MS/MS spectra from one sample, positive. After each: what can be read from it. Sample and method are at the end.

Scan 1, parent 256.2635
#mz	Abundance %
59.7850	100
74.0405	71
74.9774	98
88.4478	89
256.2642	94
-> Tentative composition C16H34NO+. This scan alone may not settle the call. Some main peaks are unassigned, so the spectrum may be mixed. Retention time: 0.1 min.

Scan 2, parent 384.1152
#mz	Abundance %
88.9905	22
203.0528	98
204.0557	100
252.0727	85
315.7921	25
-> Tentatively S-N6-succinyladenosine, O=C(O)CC(Nc1ncnc2c1ncn2C1OC(CO)C(O)C1O)C(=O)O (C14H17N5O8, [M+H]+). This scan alone may not settle the call. Estimated probability 0.57. Retention time: 0.2 min.
Ranked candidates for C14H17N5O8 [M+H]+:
- 0.57 S-N6-succinyladenosine, O=C(O)CC(Nc1ncnc2c1ncn2C1OC(CO)C(O)C1O)C(=O)O
- 0.43 something else

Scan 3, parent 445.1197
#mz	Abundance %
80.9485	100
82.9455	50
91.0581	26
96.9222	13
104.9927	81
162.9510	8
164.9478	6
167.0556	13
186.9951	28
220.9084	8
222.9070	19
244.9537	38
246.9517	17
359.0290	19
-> Tentative composition C20H26KN2O5S+. This scan alone may not settle the call. Some main peaks are unassigned, so the spectrum may be mixed. The spectrum may be mixed. Retention time: 0.2 min.

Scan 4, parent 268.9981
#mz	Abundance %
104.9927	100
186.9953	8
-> Likely salt cluster ion: C6H9O6Na4+. Estimated probability 0.97. Retention time: 0.2 min.

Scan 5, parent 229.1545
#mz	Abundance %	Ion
50.9152	1
62.9825	1
70.0660	5	C4H8N+
104.9925	6
105.9955	2
142.0862	9	C7H12NO2+ (C4H9NO lost)
229.1546	100	C11H21N2O3+ (precursor)
-> Tentatively Tmap, CC(C(=O)N1CCCC1C(=O)[O-])[N+](C)(C)C (C11H21N2O3, [M]+). Likely class: Carboxylic acids and derivatives. This scan alone may not settle the call. Estimated probability 0.65. Retention time: 0.2 min.
Ranked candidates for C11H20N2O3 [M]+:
- 0.65 Tmap, CC(C(=O)N1CCCC1C(=O)[O-])[N+](C)(C)C
- 0.35 something else

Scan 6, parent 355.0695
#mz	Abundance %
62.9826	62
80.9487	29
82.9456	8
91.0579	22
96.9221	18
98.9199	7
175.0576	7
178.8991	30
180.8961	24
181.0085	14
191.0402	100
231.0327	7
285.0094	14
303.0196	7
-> Reads as siloxane background ion. This scan alone may not settle the call. Estimated probability 0.93. The spectrum may be mixed. Retention time: 0.2 min.

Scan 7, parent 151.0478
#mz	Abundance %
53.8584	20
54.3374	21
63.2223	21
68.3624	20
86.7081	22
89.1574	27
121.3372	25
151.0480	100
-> Composition C5H8N2NaO2+; not identified further. Another ion of the same compound would help confirm this. Retention time: 0.2 min.

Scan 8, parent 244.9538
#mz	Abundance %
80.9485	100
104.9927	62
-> Reads as inorganic or metal-containing ion. Estimated probability 0.80. Retention time: 0.2 min.

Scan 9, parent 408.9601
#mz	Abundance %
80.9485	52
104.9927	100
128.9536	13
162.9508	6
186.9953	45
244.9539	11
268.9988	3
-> Likely salt cluster ion: C8H12O8ClNa6+. Estimated probability 0.95. Retention time: 0.2 min.

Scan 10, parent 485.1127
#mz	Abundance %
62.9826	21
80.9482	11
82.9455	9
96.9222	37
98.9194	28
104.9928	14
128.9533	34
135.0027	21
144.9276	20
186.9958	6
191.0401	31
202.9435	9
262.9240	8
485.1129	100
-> Tentative composition C23H21F3N2NaO3S+. Another ion of the same compound would help confirm this. Retention time: 0.2 min.

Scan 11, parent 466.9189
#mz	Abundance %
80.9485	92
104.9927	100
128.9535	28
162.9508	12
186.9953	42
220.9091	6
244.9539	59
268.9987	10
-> Likely salt cluster ion: C8H12O8Cl2Na7+. Estimated probability 0.94. Retention time: 0.2 min.

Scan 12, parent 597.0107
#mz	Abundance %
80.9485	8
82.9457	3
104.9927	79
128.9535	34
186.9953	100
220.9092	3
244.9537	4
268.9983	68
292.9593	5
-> Likely salt cluster ion: C14H21O14Na8+. Estimated probability 0.94. Retention time: 0.2 min.

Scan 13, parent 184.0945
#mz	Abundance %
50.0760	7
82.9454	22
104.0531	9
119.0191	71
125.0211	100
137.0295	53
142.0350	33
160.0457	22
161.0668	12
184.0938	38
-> [M+Na]+ of C7H15NO3, probably Carnitine, C[N+](C)(C)CC(O)CC(=O)O. Some main peaks are unassigned, so the spectrum may be mixed. Retention time: 0.2 min.

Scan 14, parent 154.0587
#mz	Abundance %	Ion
59.9722	4
72.0816	14
84.0813	11
111.0917	5
126.0909	5
136.0480	100	C4H7N3NaO+ (H2O lost)
136.0755	8
-> Composition C4H9N3NaO2+; not identified further. Likely class: Carboxylic acids and derivatives. This scan alone may not settle the call. Estimated probability 0.93. Retention time: 0.3 min.
Ranked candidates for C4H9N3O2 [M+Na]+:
- 0.30 Creatine, CN(CC(=O)O)C(=N)N
- 0.70 something else

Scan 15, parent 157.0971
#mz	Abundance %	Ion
62.9826	25
66.0894	4
70.0660	18	C4H8N+ (C3H5NO2 lost)
72.0814	4	C4H10N+ (C3H3NO2 lost)
80.9485	8
96.9224	9
98.9198	7
111.0921	17	C6H11N2+ (CH2O2 lost)
114.0917	8	C6H12NO+ (HNCO lost)
115.0871	11	C5H11N2O+ (C2H2O lost)
157.0969	100	C7H13N2O2+ (precursor)
-> C7H13N2O2+; most likely C7H12N2O2 as [M+H]+. No structure assigned. Likely class: Carboxylic acids and derivatives. Estimated probability 0.89. Retention time: 0.3 min.
Ranked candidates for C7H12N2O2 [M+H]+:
- 0.37 4-Homoectoine, CC1=NCCCC(C(=O)O)N1
- 0.03 CC1=NC(C(=O)O)CC(C)N1 (in silico)
- 0.60 something else

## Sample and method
Source: Homo sapiens
Mass spectrometer: Thermo Scientific Q Exactive Orbitrap
Time: 12 months after transplantation
Clinical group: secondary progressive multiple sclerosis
Material: cerebrospinal fluid
Treatment: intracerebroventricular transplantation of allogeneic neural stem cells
Method: lipidomics positive mode
This injection: time group: FU12
Data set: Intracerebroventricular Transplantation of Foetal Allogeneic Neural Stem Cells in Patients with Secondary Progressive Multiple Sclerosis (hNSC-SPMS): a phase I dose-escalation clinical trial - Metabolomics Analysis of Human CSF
